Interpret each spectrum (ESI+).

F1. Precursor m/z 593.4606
(89.065,60)  (140.116,71)  (227.093,71) [C11H15O5+]  (241.170,66)  (253.105,69) [C13H17O5+]  (268.147,62)  (279.178,60) [C13H27O6+]  (281.114,68)  (309.976,57)  (311.224,93) [C18H31O4+]  (311.298,999) [C20H39O2+]  (312.293,305)  (335.198,109)  (341.028,54)  (444.358,71)  (452.761,83)  (591.344,93)  (593.466,175) [C32H65O9+ (precursor)]
Best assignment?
[M+H]+ of C32H64O9; a weak lead is CCCCCCCCCCCCCCCCCC(=O)OCCOCCOCCOCCOCCOCCOCCO or something close to it. A better scan would help confirm this. (p = 0.62). Eluted at 8.2 min.
Structure candidates for C32H64O9 [M+H]+, most likely first: 62% CCCCCCCCCCCCCCCCCC(=O)OCCOCCOCCOCCOCCOCCOCCO; 38% other

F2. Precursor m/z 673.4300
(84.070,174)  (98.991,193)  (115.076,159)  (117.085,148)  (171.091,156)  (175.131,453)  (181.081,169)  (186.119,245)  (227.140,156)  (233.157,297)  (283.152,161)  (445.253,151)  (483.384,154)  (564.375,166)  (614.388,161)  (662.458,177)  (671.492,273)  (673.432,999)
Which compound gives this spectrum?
Ion formula probably C34H66KO10+. This ion alone may not settle the call. Eluted at 8.3 min.

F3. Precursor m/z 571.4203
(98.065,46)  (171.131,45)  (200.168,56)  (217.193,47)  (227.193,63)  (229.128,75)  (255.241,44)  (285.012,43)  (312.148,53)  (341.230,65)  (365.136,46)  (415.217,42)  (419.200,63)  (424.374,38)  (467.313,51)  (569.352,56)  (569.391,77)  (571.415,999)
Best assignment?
Ion formula probably C30H60NaO8+. This ion alone may not settle the call. Eluted at 8.3 min.

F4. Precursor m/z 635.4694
(83.085,51) [C6H11+]  (115.026,49)  (143.107,94) [C8H15O2+]  (171.089,58)  (171.139,643) [C10H19O2+]  (172.143,100)  (185.113,49)  (188.140,46)  (199.106,45)  (199.169,62) [C12H23O2+]  (227.167,62)  (227.201,999) [C14H27O2+]  (228.197,223)  (255.248,65)  (295.237,49)  (311.299,61)  (359.221,47)  (632.440,60)
Identity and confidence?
[M+H]+ of C34H66O10; a weak lead is CCCCCCCCCCCC(=O)OCCOCCOCCOCCOCCOCCOCCOC(=O)CCCCCCC or something close to it. A better scan would help confirm this. (p = 0.61). Eluted at 8.3 min.
Structure candidates for C34H66O10 [M+H]+, most likely first: 61% CCCCCCCCCCCC(=O)OCCOCCOCCOCCOCCOCCOCCOC(=O)CCCCCCC; 39% other

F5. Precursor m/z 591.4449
(171.137,999) [C10H19O2+]  (172.116,24)  (172.140,90)  (199.168,30)  (227.200,824) [C14H27O2+]  (228.201,121)
What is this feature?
Likely CCCCCCCCCCCC(=O)OCCOCCOCCOCCOCCOCCOC(=O)CCCCCCC or a close isomer (C32H62O9, [M+H]+). (p = 0.73). Eluted at 8.3 min.
Structure candidates for C32H62O9 [M+H]+, most likely first: 73% CCCCCCCCCCCC(=O)OCCOCCOCCOCCOCCOCCOC(=O)CCCCCCC; 3% CCCCCCCCCCCC(=O)OCCOCCOCCOCCOCCOCCOC(=O)C(CC)CCCC; 24% other

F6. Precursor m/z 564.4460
(148.060,35)  (171.087,40)  (171.137,917) [C10H19O2+]  (172.140,109)  (197.153,34)  (199.176,52)  (207.134,36)  (211.077,31)  (227.201,999) [C14H27O2+]  (228.144,30)  (228.202,173)  (229.140,29)  (308.178,34)  (315.257,34)  (359.287,29)  (449.360,38)  (547.422,51) [C30H59O8+ (loss of NH3)]  (564.442,464) [C30H62NO8+ (precursor)]
Annotation?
[M+NH4]+ of C30H58O8; a weak lead is CCCCCCCCCCCC(=O)OCCOCCOCCOCCOCCOC(=O)CCCCCCC or something close to it. (p = 0.69). Eluted at 8.3 min.
Structure candidates for C30H58O8 [M+NH4]+, most likely first: 69% CCCCCCCCCCCC(=O)OCCOCCOCCOCCOCCOC(=O)CCCCCCC; 7% CCCCCCCCCCCC(=O)OCCOCCOCCOCCOCCOC(=O)C(CC)CCCC; 24% other

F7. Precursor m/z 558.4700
(171.146,130)  (173.155,337) [C10H21O2+]  (175.122,174)  (194.135,213)  (198.168,285)  (199.194,174)  (226.168,143)  (226.216,914) [C14H28NO+]  (227.200,424) [C14H27O2+]  (228.228,226)  (254.246,148) [C16H32NO+]  (255.229,234)  (256.270,130)  (282.243,158) [C17H32NO2+]  (282.285,541)  (369.278,145)  (376.306,184) [C20H42NO5+]  (558.473,999) [C32H64NO6+ (precursor)]
What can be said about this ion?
Ion formula probably C32H64NO6+. (p = 0.63). Eluted at 8.6 min.

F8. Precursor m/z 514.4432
(173.151,24)  (197.851,22)  (198.185,92) [C12H24NO+]  (217.156,28)  (226.214,999) [C14H28NO+]  (227.106,27)  (227.220,297)  (228.208,66)  (229.146,22)  (254.252,142)  (255.249,31)  (332.275,89)  (333.237,34)  (333.271,25)  (333.300,21)  (353.253,21)  (512.358,27)  (514.442,401) [C30H60NO5+ (precursor)]
What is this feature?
Likely formula C30H59NO5 ([M+H]+, ion C30H60NO5+). A better scan would help confirm this. (p = 0.86). Eluted at 8.6 min.
Structure candidates for C30H59NO5 [M+H]+, most likely first: 13% CCCCCCCCCCCC(=O)NCCOCCOCCOC(=O)CCCCCCCCCCC (in silico); 87% other

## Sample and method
Sample origin: Homo sapiens
Instrument: maXis
Preparation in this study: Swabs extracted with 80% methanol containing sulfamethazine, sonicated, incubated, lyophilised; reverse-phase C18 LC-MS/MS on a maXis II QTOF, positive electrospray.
Clinical group: deceased
Treatment: decomposition of donor body outdoors
Material: skin swab
Extract: 80% methanol
Method: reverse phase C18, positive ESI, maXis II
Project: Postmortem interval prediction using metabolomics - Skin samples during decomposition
